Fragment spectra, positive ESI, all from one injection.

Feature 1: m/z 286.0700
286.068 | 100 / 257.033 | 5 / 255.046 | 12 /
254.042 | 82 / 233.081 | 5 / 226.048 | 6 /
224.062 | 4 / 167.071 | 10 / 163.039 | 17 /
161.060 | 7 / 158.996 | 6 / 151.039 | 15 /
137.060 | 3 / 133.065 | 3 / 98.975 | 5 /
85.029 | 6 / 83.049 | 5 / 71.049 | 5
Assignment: C13H13NNaO5+; most likely C13H13NO5 as [M+Na]+. No structure assigned. Confidence 0.83. Observed at 90 s.
Annotated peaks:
286.068: C13H13NNaO5+ precursor
254.042: C12H9NNaO4+
233.081: C13H13O4+
226.048: C11H9NNaO3+
167.071: C9H11O3+
163.039: C9H7O3+
161.060: C10H9O2+
151.039: C8H7O3+
137.060: C8H9O2+
133.065: C9H9O+
85.029: C4H5O2+
83.049: C5H7O+
71.049: C4H7O+

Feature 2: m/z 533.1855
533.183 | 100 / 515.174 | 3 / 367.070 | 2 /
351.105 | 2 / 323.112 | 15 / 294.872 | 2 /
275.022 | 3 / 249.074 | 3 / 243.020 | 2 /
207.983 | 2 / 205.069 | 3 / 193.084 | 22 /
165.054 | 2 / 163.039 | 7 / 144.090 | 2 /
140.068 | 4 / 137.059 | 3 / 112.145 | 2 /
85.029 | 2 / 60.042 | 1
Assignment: Precursor loses H2O to 515.174. Small ions: 85.029 C4H5O2+. Formula: undetermined. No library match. Observed at 89 s.

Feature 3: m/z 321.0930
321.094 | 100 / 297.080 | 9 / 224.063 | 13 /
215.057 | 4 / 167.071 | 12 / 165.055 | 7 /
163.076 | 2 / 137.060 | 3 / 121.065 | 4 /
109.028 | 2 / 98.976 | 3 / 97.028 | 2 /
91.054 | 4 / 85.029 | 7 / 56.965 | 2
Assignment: C14H18NaO7+; most likely C14H18O7 as [M+Na]+. No structure assigned. This ion alone may not settle the call. Confidence 0.77. Observed at 91 s.
Annotated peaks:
321.094: C14H18NaO7+ precursor
167.071: C9H11O3+
165.055: C9H9O3+
163.076: C10H11O2+
137.060: C8H9O2+
121.065: C8H9O+
109.028: C6H5O2+
97.028: C5H5O2+
91.054: C7H7+
85.029: C4H5O2+

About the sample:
Acquired on: Q Exactive
Preparation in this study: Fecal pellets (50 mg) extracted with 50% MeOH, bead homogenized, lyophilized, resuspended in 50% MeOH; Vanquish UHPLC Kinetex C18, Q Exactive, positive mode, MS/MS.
Run type: medium control
Material: bedding
Study: ONR RatStudy
Keywords: Sleep Deprivation
